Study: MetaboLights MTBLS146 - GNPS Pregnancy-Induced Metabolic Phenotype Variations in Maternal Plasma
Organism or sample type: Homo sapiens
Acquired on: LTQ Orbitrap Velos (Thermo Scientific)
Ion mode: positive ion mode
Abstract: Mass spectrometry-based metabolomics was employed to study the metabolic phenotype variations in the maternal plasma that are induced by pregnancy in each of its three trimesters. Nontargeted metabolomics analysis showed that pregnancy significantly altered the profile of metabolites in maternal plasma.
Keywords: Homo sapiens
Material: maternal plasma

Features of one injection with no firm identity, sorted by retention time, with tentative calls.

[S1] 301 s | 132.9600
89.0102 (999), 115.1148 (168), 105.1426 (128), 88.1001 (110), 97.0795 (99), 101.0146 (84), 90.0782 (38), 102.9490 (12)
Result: Reads as inorganic or metal-containing ion. This scan alone may not settle the call.

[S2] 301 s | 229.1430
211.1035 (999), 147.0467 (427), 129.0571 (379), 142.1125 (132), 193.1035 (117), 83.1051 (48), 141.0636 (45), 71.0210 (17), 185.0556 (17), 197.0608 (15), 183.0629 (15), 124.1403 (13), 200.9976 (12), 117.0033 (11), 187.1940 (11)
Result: Tentative composition C12H21O4+. This scan alone may not settle the call. Some main peaks are unassigned, so the spectrum may be mixed.

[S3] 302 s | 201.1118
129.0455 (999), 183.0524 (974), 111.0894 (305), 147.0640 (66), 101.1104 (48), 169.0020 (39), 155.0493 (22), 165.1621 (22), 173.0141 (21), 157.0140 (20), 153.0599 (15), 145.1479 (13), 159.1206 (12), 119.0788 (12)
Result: Tentative composition C10H17O4+. This scan alone may not settle the call. Some main peaks are unassigned, so the spectrum may be mixed.

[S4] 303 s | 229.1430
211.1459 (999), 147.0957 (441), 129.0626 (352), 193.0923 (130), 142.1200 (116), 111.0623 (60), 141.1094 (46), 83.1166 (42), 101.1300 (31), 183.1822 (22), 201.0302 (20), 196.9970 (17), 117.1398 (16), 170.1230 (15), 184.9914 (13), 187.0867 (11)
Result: Tentative composition C12H21O4+. This scan alone may not settle the call. Some main peaks are unassigned, so the spectrum may be mixed.

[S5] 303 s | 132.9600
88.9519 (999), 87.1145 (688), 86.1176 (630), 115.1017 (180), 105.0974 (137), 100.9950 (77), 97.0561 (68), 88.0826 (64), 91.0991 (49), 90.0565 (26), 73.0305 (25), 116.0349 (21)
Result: Reads as inorganic or metal-containing ion. This scan alone may not settle the call.

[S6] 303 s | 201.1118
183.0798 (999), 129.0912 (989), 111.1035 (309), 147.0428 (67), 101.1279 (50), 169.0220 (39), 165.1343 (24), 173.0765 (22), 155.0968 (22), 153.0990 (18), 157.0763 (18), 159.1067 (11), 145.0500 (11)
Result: Tentative composition C10H17O4+. This scan alone may not settle the call. Some main peaks are unassigned, so the spectrum may be mixed.

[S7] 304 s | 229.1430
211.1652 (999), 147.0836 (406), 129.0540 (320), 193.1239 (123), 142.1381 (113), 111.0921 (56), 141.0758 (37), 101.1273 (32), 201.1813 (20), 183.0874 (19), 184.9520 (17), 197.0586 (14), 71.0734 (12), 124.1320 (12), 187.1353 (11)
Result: Tentative composition C12H21O4+. This scan alone may not settle the call. Some main peaks are unassigned, so the spectrum may be mixed.

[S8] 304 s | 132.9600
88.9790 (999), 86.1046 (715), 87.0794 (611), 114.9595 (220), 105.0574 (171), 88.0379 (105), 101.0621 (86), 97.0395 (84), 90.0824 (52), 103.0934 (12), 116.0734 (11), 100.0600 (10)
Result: Reads as inorganic or metal-containing ion. This scan alone may not settle the call.

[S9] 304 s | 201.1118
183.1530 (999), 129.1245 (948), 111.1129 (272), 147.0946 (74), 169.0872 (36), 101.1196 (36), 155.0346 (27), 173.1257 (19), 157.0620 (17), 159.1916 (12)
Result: Tentative composition C10H17O4+. This scan alone may not settle the call. Some main peaks are unassigned, so the spectrum may be mixed.

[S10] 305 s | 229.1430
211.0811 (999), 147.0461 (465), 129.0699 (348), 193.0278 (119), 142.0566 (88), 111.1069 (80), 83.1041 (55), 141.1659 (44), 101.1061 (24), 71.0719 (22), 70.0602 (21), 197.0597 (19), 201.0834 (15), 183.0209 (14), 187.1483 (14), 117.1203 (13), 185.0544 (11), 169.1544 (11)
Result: Tentative composition C12H21O4+. This scan alone may not settle the call. Some main peaks are unassigned, so the spectrum may be mixed.

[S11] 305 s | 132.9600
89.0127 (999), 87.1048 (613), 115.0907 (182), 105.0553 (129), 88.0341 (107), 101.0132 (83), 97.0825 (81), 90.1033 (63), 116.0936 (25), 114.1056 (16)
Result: Reads as inorganic or metal-containing ion. This scan alone may not settle the call.

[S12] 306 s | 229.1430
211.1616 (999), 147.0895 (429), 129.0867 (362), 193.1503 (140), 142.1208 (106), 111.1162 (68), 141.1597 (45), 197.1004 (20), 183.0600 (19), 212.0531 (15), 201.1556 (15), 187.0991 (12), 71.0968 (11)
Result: Tentative composition C12H21O4+. This scan alone may not settle the call. Some main peaks are unassigned, so the spectrum may be mixed.

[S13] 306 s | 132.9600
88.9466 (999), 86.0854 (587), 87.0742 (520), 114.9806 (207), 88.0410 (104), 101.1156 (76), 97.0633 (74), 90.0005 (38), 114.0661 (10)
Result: Reads as inorganic or metal-containing ion. This scan alone may not settle the call.

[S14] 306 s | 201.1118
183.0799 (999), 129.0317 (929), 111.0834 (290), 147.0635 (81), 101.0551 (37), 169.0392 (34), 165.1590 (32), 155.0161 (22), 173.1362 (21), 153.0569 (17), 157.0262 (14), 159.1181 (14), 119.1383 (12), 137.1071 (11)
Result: Tentative composition C10H17O4+. This scan alone may not settle the call. Some main peaks are unassigned, so the spectrum may be mixed.

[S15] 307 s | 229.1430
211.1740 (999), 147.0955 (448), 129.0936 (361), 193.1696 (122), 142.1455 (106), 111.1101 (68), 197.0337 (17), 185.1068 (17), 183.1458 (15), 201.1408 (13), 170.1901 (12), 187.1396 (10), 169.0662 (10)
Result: Tentative composition C12H21O4+. This scan alone may not settle the call. Some main peaks are unassigned, so the spectrum may be mixed.
